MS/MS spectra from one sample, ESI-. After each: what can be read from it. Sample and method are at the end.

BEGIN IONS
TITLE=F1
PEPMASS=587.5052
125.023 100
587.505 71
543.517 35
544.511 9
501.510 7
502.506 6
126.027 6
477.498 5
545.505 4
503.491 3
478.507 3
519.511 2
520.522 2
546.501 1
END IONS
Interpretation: Ion C38H67O4-, likely [M-H]- of C38H68O4; structure open. A better scan would help confirm this. RT = 6.0 min Energy setting: 20.
Annotated peaks: m/z 587.505 precursor; m/z 543.517 C37H67O2- (loss of CO2); m/z 125.023 C6H5O3-

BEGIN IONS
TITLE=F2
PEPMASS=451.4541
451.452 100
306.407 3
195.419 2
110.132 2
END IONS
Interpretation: Best ion formula, uncertain: C30H59O2-. A better scan would help confirm this. RT = 6.3 min Energy setting: 20.

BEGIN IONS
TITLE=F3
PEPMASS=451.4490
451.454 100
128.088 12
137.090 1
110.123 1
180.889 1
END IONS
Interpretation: Best ion formula, uncertain: C30H59O2-. A better scan would help confirm this. RT = 6.3 min Energy setting: 20.

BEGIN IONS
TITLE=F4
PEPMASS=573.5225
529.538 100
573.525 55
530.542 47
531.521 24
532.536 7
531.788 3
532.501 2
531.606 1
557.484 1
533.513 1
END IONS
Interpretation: Ion C38H69O3-, likely [M-H]- of C38H70O3; structure open. Class: Pyrans. RT = 7.1 min Energy setting: 20.
Annotated peaks: m/z 573.525 precursor; m/z 529.538 C37H69O- (loss of CO2)
Structure candidates for C38H70O3 [M-H]-, most likely first: CCCCCCCCCCCCCCCCCCCCCCCCCCCCCCCCCc1cc(O)cc(=O)o1 (in silico), p=13%; other, p=87%

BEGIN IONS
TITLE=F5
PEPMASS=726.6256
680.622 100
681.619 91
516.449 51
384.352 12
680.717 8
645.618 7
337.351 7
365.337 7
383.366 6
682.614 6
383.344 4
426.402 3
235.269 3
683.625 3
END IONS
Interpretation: The ion is C43H84NO7-. Some main peaks are unassigned, so the spectrum may be mixed. RT = 5.7 min Energy setting: 20.

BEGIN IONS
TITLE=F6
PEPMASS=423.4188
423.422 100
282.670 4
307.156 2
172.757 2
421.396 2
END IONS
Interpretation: Best ion formula, uncertain: C28H55O2-. A better scan would help confirm this. RT = 5.7 min Energy setting: 20.

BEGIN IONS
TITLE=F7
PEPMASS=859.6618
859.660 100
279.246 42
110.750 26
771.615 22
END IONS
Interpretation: Best ion formula, uncertain: C52H91O9-. A better scan would help confirm this. RT = 6.2 min Energy setting: 20.

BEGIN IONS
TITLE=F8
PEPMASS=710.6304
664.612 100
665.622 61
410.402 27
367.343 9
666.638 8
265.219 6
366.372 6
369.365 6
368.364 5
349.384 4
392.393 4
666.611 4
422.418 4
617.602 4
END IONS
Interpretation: The ion is C43H84NO6-. A better scan would help confirm this. Some main peaks are unassigned, so the spectrum may be mixed. RT = 5.9 min Energy setting: 20.

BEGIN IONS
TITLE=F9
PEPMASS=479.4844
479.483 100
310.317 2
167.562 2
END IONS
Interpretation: Best ion formula, uncertain: C32H63O2-. A better scan would help confirm this. RT = 6.8 min Energy setting: 20.

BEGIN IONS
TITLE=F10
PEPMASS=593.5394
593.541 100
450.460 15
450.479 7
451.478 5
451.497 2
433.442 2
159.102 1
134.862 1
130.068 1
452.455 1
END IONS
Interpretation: Best ion formula, uncertain: C40H69N2O-. A better scan would help confirm this. RT = 5.9 min Energy setting: 20.

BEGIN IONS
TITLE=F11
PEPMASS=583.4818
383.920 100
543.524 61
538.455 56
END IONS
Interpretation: The ion is C37H63N2O3-. This ion alone may not settle the call. Some main peaks are unassigned, so the spectrum may be mixed. RT = 4.9 min Energy setting: 20.

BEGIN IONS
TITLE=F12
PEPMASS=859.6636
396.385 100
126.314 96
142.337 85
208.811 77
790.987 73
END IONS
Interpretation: Best ion formula, uncertain: C52H91O9-. A better scan would help confirm this. Some main peaks are unassigned, so the spectrum may be mixed. RT = 6.2 min Energy setting: 20.

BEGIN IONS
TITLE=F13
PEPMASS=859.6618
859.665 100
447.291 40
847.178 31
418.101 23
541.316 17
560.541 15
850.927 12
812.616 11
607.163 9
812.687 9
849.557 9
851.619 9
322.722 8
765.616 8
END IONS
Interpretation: Best ion formula, uncertain: C52H91O9-. A better scan would help confirm this. RT = 6.2 min Energy setting: 20.

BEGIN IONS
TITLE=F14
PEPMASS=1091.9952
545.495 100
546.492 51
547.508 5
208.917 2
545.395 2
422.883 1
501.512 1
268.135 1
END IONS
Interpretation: The ion is C72H131O6-. This ion alone may not settle the call. Some main peaks are unassigned, so the spectrum may be mixed. RT = 6.6 min Energy setting: 20.

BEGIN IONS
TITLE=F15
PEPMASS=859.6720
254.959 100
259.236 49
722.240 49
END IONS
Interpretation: Best ion formula, uncertain: C52H91O9-. A better scan would help confirm this. Some main peaks are unassigned, so the spectrum may be mixed. RT = 6.2 min Energy setting: 20.

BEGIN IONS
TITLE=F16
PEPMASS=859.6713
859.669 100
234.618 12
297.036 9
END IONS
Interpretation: Best ion formula, uncertain: C52H91O9-. A better scan would help confirm this. RT = 6.2 min Energy setting: 20.

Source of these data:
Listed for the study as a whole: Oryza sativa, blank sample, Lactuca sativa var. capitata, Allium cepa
Acquired on: Waters Xevo G2 Q-Tof
Run details: organism: Arctium lappa; growth med: soil (promix and vermiculite); tissue: leaf, stem
Study: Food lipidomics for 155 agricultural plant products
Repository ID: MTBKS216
